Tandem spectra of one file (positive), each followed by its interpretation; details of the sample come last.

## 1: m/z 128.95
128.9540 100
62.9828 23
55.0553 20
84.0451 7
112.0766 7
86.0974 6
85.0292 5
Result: No confident formula. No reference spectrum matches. Elutes at 762 s.

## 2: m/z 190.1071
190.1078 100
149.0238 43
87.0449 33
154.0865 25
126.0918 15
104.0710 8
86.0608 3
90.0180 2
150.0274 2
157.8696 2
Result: By mass alone: 126.0918 C7H12NO+, 104.0710 C4H10NO2+, 87.0449 C4H7O2+, 86.0608 C4H8NO+. No confident formula. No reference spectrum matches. Elutes at 758 s.

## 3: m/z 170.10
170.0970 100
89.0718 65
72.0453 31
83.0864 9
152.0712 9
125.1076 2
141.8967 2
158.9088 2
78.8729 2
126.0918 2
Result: By mass alone: 83.0864 C6H11+. No confident formula. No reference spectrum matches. Elutes at 762 s.

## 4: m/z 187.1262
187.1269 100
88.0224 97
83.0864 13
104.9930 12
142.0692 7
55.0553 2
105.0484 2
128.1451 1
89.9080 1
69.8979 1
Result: By mass alone: 83.0864 C6H11+. No confident formula. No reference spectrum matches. Elutes at 759 s.

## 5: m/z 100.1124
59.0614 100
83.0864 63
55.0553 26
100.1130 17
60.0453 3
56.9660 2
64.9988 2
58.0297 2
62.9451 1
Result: By mass alone: 83.0864 C6H11+. No confident formula. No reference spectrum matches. Elutes at 751 s.

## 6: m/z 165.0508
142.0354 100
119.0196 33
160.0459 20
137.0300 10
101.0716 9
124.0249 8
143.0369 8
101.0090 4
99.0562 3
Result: Likely magnesium adduct ion: MgC6H9N2O2+. Elutes at 753 s.

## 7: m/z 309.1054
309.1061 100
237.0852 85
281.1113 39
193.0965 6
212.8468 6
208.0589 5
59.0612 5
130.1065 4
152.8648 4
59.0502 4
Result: By mass alone: 59.0612 C2H7N2+. No confident formula. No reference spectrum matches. Elutes at 760 s.

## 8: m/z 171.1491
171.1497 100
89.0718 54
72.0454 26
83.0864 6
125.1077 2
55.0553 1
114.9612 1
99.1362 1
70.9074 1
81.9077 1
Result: By mass alone: 89.0718 C3H9N2O+, 83.0864 C6H11+, 72.0454 C3H6NO+. No confident formula. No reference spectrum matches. Elutes at 754 s.

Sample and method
Species: Rhodospirillales_bacterium
Mass spectrometer: Q Exactive
Preparation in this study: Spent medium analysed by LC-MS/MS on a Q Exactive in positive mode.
Strain: URHD0017
Method: Q Exactive, positive mode, LC-MS/MS
Treatment: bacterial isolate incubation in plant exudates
Material: spent medium
Project: Avena isolates exudates uptake
